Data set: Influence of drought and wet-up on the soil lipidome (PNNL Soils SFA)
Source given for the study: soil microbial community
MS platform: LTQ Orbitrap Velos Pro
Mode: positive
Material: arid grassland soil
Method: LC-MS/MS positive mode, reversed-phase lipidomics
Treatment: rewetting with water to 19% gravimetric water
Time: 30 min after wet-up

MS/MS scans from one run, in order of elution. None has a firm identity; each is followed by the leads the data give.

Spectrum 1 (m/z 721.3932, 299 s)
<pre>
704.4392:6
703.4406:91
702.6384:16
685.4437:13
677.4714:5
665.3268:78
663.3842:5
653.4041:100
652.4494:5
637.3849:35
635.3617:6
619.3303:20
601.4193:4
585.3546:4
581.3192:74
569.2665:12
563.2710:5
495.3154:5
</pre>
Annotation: Best ion formula, uncertain: C43H53N4O6+. A better scan would help confirm this.

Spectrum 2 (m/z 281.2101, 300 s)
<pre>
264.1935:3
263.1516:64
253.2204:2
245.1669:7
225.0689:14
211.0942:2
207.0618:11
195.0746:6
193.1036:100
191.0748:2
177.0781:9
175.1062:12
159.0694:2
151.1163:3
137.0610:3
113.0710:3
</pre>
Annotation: Composition C17H29O3+; not identified further. A better scan would help confirm this. Much of the strong signal is not assigned to this ion.

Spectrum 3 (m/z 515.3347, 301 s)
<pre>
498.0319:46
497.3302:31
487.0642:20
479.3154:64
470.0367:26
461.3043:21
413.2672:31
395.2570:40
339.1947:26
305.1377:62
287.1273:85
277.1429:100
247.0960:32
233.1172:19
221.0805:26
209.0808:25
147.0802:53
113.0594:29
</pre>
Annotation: C31H47O6+; most likely C31H46O6 as [M+H]+. No structure assigned.
Assigned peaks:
113.0594 = C6H9O2+
147.0802 = C10H11O+
209.0808 = C11H13O4+
221.0805 = C12H13O4+
233.1172 = C14H17O3+
247.0960 = C14H15O4+
277.1429 = C16H21O4+
287.1273 = C17H19O4+
305.1377 = C17H21O5+
339.1947 = C22H27O3+
395.2570 = C26H35O3+
413.2672 = C26H37O4+
461.3043 = C31H41O3+
479.3154 = C31H43O4+

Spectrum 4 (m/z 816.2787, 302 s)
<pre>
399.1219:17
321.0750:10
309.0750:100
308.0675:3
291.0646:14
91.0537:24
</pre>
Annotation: Best ion formula, uncertain: C50H42NO10+.
Assigned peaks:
91.0537 = C7H7+
291.0646 = C18H11O4+
309.0750 = C18H13O5+
321.0750 = C19H13O5+
399.1219 = C25H19O5+
Structure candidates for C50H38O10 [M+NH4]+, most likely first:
O=C(Cc1ccccc1)Oc1c(OC(=O)Cc2ccccc2)c(-c2ccc(O)cc2)c(OC(=O)Cc2ccccc2)c(OC(=O)Cc2ccccc2)c1-c1ccc(O)cc1, p=0.45
none of these, p=0.55

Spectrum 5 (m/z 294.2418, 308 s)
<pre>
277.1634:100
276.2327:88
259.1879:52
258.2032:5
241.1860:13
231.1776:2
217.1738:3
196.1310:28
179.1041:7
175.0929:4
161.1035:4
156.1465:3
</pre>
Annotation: Composition C18H32NO2+; not identified further. A better scan would help confirm this. Much of the strong signal is not assigned to this ion.

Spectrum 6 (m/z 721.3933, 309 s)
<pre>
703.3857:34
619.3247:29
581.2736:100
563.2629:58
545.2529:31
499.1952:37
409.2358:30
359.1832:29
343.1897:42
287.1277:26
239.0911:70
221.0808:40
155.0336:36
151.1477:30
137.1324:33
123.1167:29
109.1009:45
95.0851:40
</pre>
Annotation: Best ion formula, uncertain: C43H53N4O6+. A better scan would help confirm this.
Assigned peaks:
95.0851 = C7H11+
109.1009 = C8H13+
123.1167 = C9H15+
137.1324 = C10H17+
151.1477 = C11H19+
155.0336 = C7H7O4+
359.1832 = C21H27O5+
499.1952 = C28H27N4O5+
545.2529 = C34H33N4O3+
563.2629 = C34H35N4O4+
581.2736 = C34H37N4O5+
619.3247 = C38H43N4O4+
703.3857 = C43H51N4O5+

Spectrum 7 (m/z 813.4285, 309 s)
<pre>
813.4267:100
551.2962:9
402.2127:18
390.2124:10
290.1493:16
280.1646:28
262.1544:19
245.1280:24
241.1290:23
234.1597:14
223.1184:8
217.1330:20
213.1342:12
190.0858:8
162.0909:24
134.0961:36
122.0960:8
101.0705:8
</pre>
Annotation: Best ion formula, uncertain: C43H57N8O8+.
Assigned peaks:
101.0705 = C4H9N2O+
122.0960 = C8H12N+
134.0961 = C9H12N+
162.0909 = C10H12NO+
190.0858 = C11H12NO2+
213.1342 = C9H17N4O2+
217.1330 = C13H17N2O+
223.1184 = C10H15N4O2+
234.1597 = C13H20N3O+
241.1290 = C10H17N4O3+
245.1280 = C14H17N2O2+
262.1544 = C14H20N3O2+
280.1646 = C14H22N3O3+
290.1493 = C15H20N3O3+
813.4267 = precursor

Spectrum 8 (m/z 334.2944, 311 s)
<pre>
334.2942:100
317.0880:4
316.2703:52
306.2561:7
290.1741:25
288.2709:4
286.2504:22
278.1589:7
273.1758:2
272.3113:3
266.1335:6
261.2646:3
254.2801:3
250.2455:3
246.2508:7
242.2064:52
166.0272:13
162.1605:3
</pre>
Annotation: Best ion formula, uncertain: C18H40NO4+. A better scan would help confirm this.

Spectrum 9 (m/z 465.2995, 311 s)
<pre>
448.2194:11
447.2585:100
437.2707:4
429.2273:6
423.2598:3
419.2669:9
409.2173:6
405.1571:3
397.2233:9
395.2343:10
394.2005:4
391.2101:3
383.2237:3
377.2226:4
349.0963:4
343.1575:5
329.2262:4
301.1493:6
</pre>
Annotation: Best ion formula, uncertain: C30H41O4+. A better scan would help confirm this. Much of the strong signal is not assigned to this ion.

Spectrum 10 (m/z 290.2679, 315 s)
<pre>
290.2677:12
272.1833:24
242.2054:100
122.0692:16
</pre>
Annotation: Best ion formula, uncertain: C16H36NO3+. A better scan would help confirm this. Much of the strong signal is not assigned to this ion.

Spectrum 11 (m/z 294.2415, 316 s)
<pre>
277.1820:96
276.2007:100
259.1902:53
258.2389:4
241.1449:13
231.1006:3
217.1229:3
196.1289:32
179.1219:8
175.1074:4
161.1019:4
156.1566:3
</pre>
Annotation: Composition C18H32NO2+; not identified further. A better scan would help confirm this. Much of the strong signal is not assigned to this ion.

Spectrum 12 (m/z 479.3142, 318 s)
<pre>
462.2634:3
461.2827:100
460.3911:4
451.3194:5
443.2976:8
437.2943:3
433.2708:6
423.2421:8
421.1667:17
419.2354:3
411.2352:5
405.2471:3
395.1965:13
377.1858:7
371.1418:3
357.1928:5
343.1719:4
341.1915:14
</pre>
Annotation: Best ion formula, uncertain: C31H43O4+. This ion alone may not settle the call. Much of the strong signal is not assigned to this ion.

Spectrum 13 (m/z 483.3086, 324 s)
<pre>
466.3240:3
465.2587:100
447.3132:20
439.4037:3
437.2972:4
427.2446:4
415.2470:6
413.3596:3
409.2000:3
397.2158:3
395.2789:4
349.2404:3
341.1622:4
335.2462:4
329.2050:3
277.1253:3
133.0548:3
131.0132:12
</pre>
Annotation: Composition C30H43O5+; not identified further. A better scan would help confirm this. Much of the strong signal is not assigned to this ion.

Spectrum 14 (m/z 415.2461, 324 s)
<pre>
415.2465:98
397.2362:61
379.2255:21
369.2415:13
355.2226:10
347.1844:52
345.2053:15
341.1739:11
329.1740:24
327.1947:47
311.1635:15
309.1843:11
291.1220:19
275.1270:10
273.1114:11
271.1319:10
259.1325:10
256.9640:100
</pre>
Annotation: C25H35O5+; most likely C25H34O5 as [M+H]+. No structure assigned.
Assigned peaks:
259.1325 = C16H19O3+
271.1319 = C17H19O3+
273.1114 = C16H17O4+
275.1270 = C16H19O4+
291.1220 = C16H19O5+
309.1843 = C21H25O2+
311.1635 = C20H23O3+
327.1947 = C21H27O3+
329.1740 = C20H25O4+
341.1739 = C21H25O4+
345.2053 = C21H29O4+
347.1844 = C20H27O5+
369.2415 = C24H33O3+
379.2255 = C25H31O3+
397.2362 = C25H33O4+
415.2465 = precursor

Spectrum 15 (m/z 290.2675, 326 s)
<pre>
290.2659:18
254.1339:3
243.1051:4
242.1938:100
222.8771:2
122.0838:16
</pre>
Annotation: Best ion formula, uncertain: C16H36NO3+. A better scan would help confirm this. Much of the strong signal is not assigned to this ion.

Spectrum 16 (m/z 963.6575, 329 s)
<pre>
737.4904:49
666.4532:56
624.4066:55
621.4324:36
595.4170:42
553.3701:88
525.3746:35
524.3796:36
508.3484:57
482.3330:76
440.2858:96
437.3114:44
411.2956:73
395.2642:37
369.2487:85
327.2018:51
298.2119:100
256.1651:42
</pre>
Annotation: C48H87N10O10+; most likely C24H43N5O5 as [2M+H]+. No structure assigned. Class: Carboxylic acids and derivatives. This ion alone may not settle the call.
Assigned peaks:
256.1651 = C12H22N3O3+
298.2119 = C15H28N3O3+

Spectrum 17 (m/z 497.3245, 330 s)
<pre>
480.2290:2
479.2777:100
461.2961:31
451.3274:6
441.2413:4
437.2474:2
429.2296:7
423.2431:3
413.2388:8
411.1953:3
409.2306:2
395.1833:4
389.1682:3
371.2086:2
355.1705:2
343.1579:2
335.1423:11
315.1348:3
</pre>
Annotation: Best ion formula, uncertain: C31H45O5+. A better scan would help confirm this. Much of the strong signal is not assigned to this ion.

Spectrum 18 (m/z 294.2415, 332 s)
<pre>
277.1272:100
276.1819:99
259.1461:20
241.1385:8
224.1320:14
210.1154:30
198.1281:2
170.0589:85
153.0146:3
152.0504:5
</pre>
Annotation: Best ion formula, uncertain: C18H32NO2+. A better scan would help confirm this. Much of the strong signal is not assigned to this ion.

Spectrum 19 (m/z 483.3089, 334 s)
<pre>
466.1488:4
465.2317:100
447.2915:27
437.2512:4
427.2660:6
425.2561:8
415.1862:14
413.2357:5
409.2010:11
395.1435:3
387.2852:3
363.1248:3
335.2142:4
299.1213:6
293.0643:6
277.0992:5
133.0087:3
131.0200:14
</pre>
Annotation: Composition C30H43O5+; not identified further. A better scan would help confirm this. Much of the strong signal is not assigned to this ion.

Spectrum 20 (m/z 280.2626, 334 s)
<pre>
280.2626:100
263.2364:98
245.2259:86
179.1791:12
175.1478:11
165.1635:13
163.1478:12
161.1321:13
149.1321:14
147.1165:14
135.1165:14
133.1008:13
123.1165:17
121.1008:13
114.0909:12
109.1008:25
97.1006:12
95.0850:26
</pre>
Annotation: Tentatively the lipid FA 18:2 amide (C18H33NO, [M+H]+).
Assigned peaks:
95.0850 = C7H11+
97.1006 = C7H13+
109.1008 = C8H13+
114.0909 = C6H12NO+
121.1008 = C9H13+
123.1165 = C9H15+
133.1008 = C10H13+
135.1165 = C10H15+
147.1165 = C11H15+
149.1321 = C11H17+
163.1478 = C12H19+
165.1635 = C12H21+
179.1791 = C13H23+
245.2259 = C18H29+
263.2364 = C18H31O+
280.2626 = precursor

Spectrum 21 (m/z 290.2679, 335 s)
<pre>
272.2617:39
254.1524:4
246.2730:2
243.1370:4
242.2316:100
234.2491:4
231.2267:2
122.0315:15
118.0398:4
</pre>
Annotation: Best ion formula, uncertain: C16H36NO3+. A better scan would help confirm this. Much of the strong signal is not assigned to this ion.

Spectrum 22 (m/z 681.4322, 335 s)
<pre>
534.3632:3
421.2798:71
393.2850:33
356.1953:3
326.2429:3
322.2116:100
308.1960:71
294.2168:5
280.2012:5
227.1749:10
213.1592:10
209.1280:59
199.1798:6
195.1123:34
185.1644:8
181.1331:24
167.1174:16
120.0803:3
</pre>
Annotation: Best ion formula, uncertain: C37H57N6O6+.
Assigned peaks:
167.1174 = C9H15N2O+
181.1331 = C10H17N2O+
185.1644 = C10H21N2O+
195.1123 = C10H15N2O2+
199.1798 = C11H23N2O+
209.1280 = C11H17N2O2+
213.1592 = C11H21N2O2+
227.1749 = C12H23N2O2+
280.2012 = C15H26N3O2+
294.2168 = C16H28N3O2+
308.1960 = C16H26N3O3+
322.2116 = C17H28N3O3+
393.2850 = C21H37N4O3+
421.2798 = C22H37N4O4+

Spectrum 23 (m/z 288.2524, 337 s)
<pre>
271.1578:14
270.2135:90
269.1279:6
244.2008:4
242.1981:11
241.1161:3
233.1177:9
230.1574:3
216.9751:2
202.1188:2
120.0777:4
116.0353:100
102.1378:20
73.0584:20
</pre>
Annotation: Best ion formula, uncertain: C16H34NO3+. Much of the strong signal is not assigned to this ion.

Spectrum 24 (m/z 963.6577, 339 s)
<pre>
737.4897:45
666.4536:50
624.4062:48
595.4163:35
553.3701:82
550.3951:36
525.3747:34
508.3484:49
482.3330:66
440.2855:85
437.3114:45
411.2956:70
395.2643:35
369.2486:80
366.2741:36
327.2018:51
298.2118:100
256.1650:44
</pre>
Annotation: C48H87N10O10+; most likely C24H43N5O5 as [2M+H]+. No structure assigned. Class: Carboxylic acids and derivatives. This ion alone may not settle the call.
Assigned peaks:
256.1650 = C12H22N3O3+
298.2118 = C15H28N3O3+
366.2741 = C20H36N3O3+

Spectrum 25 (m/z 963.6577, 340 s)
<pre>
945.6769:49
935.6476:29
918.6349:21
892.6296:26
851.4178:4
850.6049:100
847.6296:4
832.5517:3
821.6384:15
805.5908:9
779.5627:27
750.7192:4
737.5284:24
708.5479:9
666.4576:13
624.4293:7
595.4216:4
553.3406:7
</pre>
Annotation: C48H87N10O10+; most likely C24H43N5O5 as [2M+H]+. No structure assigned. This ion alone may not settle the call.
Assigned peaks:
850.6049 = C47H78N8O6+•
918.6349 = C47H84N9O9+
